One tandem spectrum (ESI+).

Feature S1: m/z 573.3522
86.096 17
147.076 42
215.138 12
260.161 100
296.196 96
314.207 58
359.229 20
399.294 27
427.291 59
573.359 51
Low-mass fragments fit 147.076 C5H11N2O3+, 86.096 C5H12N+. Commonly read as 86.096 (leucine or isoleucine immonium), though other structures fit. RT 2.7 min.

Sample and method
Sample origin: Penicillium atrosanguineum
Acquired on: 6545 Q-TOF LC/MS
Preparation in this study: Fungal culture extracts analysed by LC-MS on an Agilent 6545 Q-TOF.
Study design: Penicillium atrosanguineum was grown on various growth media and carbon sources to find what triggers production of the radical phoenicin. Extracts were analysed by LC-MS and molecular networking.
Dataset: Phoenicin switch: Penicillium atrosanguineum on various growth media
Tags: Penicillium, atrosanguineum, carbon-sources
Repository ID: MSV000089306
